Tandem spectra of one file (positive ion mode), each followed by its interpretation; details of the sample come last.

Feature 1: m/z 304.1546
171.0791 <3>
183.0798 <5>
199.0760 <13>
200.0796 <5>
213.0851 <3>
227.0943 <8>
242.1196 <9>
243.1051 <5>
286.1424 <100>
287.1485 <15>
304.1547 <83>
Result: Ion C17H22NO4+, likely [M+H]+ of C17H21NO4; structure open. This scan alone may not settle the call. Retention 106 s.
Structure candidates for C17H21NO4 [M+H]+, most likely first: 0.37 Hydromorphinol, CN1CCC23c4c5ccc(O)c4OC2C(O)CCC3(O)C1C5 | 0.04 CNC1Cc2ccc(OC)c3c2C2(C)C(O3)C(=O)CCC12O | 0.03 nor-6-Oxycodol, COc1ccc2c3c1OC1C(O)CCC4(O)C(C2)NCCC314 | 0.56 not listed
Fragment ions: 304.1547 precursor | 286.1424 C17H20NO3+ (loss of H2O) | 183.0798 C13H11O+

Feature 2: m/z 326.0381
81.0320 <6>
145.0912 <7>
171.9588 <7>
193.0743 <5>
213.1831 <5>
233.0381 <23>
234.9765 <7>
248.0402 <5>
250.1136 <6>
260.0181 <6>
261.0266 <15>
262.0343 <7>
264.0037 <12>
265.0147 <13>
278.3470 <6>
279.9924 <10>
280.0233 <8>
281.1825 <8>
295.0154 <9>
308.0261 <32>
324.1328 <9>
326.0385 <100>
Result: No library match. Formula: undetermined. Mass differences fit H2O to 308.0261. Retention 123 s.

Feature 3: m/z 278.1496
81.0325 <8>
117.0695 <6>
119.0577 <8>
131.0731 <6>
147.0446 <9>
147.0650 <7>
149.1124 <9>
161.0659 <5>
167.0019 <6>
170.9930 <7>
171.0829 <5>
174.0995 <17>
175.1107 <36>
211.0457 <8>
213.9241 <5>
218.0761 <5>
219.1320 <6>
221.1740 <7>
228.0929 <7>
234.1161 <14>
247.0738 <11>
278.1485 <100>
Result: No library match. Formula: undetermined. By mass alone: 117.0695 C9H9+. Retention 124 s.

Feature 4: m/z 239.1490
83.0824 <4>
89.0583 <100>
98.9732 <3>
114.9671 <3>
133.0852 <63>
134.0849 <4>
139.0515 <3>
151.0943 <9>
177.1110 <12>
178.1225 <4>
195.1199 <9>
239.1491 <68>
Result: Ion formula C10H23O6+; adduct and structure open. This scan alone may not settle the call. Retention 104 s.

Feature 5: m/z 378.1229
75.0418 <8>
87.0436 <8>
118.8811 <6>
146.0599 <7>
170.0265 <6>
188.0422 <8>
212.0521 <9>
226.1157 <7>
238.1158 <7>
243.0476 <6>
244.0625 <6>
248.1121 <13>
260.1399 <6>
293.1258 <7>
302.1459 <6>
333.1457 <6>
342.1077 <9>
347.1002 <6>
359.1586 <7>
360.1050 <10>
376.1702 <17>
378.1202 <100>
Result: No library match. Formula: undetermined. By mass alone: 87.0436 C4H7O2+. Retention 113 s.

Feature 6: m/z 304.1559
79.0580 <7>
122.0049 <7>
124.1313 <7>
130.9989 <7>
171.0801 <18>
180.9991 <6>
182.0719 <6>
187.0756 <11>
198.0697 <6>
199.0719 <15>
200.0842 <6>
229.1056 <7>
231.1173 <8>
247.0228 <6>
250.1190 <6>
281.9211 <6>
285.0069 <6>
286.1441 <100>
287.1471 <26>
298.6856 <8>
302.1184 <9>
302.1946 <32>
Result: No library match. Formula: undetermined. Mass differences fit H2O to 286.1441. Retention 95 s.

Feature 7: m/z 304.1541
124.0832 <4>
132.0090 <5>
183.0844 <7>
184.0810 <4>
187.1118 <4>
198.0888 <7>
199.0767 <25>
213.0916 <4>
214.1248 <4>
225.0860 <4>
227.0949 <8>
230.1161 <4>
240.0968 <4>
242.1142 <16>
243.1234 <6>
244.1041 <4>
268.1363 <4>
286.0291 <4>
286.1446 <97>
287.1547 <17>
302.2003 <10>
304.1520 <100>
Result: Tentative composition C17H22NO4+. Retention 99 s.

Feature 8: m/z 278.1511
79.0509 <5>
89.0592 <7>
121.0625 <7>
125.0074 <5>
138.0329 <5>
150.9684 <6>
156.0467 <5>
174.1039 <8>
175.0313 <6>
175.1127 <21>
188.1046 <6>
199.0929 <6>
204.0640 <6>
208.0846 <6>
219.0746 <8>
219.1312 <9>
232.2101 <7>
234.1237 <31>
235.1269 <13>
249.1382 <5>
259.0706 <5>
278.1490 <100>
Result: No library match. Formula: undetermined. By mass alone: 89.0592 C4H9O2+. Retention 126 s.

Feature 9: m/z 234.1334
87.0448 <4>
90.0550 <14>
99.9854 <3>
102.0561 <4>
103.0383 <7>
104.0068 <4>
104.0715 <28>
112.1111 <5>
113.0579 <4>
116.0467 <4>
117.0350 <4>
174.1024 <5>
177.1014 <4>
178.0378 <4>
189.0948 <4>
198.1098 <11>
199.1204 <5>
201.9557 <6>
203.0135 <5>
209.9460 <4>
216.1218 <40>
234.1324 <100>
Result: Ion C10H20NO5+, likely [M+H]+ of C10H19NO5; structure open. Retention 110 s.
Structure candidates for C10H19NO5 [M+H]+, most likely first: 0.36 Hopantenic acid, CC(C)(CO)C(O)C(=O)NCCCC(=O)O | 0.04 Methyl pantothenate, COC(=O)CCNC(=O)C(O)C(C)(C)CO | 0.60 not listed
Fragment ions: 234.1324 precursor | 216.1218 C10H18NO4+ (loss of H2O) | 112.1111 C7H14N+ | 103.0383 C4H7O3+ | 90.0550 C3H8NO2+

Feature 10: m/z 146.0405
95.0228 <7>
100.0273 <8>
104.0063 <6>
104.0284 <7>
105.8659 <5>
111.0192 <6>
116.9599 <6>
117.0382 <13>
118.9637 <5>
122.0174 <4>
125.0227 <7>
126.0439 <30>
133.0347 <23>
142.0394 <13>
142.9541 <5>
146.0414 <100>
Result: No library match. Formula: undetermined. Mass differences fit C2H2O to 104.0284. Retention 105 s.

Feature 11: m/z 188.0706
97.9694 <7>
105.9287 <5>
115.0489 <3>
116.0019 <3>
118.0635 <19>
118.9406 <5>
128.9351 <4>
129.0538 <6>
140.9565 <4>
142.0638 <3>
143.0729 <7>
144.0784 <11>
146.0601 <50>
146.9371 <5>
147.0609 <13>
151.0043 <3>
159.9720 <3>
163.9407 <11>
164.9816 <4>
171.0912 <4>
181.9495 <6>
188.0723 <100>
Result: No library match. Formula: undetermined. Mass differences fit C2H2O to 146.0601. Retention 90 s.

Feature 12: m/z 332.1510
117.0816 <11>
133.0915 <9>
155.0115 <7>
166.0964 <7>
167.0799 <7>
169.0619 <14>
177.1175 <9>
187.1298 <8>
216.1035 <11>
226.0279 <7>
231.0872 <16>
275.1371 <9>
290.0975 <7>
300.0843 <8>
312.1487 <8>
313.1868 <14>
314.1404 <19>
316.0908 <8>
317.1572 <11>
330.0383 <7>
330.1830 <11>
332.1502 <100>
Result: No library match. Formula: undetermined. By mass alone: 166.0964 C8H12N3O+. Retention 123 s.

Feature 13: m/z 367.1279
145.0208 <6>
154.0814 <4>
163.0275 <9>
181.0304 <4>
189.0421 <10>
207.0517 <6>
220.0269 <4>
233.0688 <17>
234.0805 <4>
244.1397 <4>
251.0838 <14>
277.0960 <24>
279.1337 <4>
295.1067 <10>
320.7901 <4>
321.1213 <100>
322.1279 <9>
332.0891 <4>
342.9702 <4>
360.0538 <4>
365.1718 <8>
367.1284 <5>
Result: Ion C20H19N2O5+, likely [M+H]+ of C20H18N2O5; structure open. This scan alone may not settle the call. Retention 127 s.
Fragment ions: 367.1284 precursor | 321.1213 C19H17N2O3+ (loss of CH2O2) | 295.1067 C17H15N2O3+ (loss of C3H4O2) | 277.0960 C17H13N2O2+ (loss of C3H6O3) | 189.0421 C10H7NO3+•

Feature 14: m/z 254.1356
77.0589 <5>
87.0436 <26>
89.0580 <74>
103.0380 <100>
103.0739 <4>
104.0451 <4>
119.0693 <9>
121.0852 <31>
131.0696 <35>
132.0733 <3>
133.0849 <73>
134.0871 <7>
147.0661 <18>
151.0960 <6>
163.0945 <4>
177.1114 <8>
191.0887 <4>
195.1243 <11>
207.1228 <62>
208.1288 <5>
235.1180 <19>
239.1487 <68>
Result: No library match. Formula: undetermined. By mass alone: 151.0960 C6H15O4+, 147.0661 C7H7N4+, 131.0696 C6H11O3+, 121.0852 C5H13O3+, 87.0436 C4H7O2+. Retention 108 s.

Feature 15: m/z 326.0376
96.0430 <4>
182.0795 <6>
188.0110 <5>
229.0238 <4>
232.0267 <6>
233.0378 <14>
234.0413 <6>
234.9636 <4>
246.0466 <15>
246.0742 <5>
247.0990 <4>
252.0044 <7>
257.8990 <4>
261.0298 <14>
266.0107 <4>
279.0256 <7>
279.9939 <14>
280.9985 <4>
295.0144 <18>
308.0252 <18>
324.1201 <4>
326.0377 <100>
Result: Likely Urothion, CSc1c(C(O)CO)sc2nc3nc(N)[nH]c(=O)c3nc12 (C11H11N5O3S2, [M+H]+). Retention 122 s.

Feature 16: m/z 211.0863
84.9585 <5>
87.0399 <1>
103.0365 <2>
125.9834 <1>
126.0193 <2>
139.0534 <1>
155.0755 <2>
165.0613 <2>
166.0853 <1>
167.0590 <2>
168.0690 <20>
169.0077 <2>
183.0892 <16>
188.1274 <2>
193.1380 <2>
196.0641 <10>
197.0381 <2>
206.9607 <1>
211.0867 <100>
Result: Ion formula C13H11N2O+; adduct and structure open. This scan alone may not settle the call. Retention 105 s.

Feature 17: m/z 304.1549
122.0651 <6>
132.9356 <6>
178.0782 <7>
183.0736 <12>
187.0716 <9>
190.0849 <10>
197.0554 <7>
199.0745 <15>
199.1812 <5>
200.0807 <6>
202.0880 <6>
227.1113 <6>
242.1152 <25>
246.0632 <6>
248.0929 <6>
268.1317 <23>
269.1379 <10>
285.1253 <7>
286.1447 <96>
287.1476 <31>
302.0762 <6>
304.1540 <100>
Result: Ion formula C17H22NO4+; adduct and structure open. This scan alone may not settle the call. Retention 122 s.

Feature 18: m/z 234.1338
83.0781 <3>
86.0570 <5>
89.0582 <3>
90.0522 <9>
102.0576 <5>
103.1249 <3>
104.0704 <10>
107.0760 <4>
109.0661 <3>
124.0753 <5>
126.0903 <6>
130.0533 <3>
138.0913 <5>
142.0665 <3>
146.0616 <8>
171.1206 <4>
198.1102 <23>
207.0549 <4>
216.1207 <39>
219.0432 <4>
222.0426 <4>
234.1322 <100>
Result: Ion C10H20NO5+, likely [M+H]+ of C10H19NO5; structure open. Retention 111 s.

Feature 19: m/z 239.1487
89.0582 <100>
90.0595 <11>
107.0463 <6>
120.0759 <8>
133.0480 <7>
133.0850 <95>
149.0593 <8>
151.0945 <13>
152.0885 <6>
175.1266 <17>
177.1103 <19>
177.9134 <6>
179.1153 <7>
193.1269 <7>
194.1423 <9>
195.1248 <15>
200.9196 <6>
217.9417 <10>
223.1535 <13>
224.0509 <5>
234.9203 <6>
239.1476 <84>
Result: Ion formula C10H23O6+; adduct and structure open. This scan alone may not settle the call. Retention 102 s.

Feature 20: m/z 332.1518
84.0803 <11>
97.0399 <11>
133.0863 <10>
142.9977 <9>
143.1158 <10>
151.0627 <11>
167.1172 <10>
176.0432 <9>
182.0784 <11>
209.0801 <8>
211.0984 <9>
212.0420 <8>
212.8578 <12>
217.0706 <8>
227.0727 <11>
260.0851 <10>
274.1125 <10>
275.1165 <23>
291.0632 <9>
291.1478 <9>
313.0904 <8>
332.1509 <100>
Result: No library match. Formula: undetermined. By mass alone: 167.1172 C9H15N2O+, 84.0803 C5H10N+. Retention 123 s.

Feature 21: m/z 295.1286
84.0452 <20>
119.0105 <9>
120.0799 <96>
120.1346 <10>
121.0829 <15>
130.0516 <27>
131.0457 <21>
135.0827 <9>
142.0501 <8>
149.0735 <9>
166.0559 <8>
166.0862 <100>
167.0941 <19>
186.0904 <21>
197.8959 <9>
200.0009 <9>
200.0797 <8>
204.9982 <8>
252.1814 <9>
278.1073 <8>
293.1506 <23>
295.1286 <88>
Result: [M+H]+ of C14H18N2O5; best candidate, uncertain: Glutamylphenylalanine, NC(CCC(=O)NC(Cc1ccccc1)C(=O)O)C(=O)O. Retention 119 s.
Structure candidates for C14H18N2O5 [M+H]+, most likely first: 0.56 Glutamylphenylalanine, NC(CCC(=O)NC(Cc1ccccc1)C(=O)O)C(=O)O | 0.44 not listed
Fragment ions: 295.1286 precursor | 186.0904 C12H12NO+ | 167.0941 C9H13NO2+• | 166.0862 C9H12NO2+ | 142.0501 C6H8NO3+ | 130.0516 C8H6N2+• | 120.0799 C8H10N+

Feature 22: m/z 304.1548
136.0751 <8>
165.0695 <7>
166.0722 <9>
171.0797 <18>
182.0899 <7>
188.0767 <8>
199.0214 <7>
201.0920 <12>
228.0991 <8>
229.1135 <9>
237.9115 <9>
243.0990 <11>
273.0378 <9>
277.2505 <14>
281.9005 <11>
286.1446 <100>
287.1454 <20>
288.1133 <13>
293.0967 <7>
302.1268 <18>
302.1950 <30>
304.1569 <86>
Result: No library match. Formula: undetermined. By mass alone: 136.0751 C8H10NO+. Retention 95 s.

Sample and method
Sample origin: Homo sapiens
Instrument: maXis
Study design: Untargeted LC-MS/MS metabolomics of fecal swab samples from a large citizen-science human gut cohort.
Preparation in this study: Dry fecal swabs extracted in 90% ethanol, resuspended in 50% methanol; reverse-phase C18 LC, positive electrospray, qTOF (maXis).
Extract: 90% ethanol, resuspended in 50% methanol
Clinical group: unhealthy (not otherwise specified)
Material: feces
Dataset: AmericanGut3K dataset
Tags: Fecal
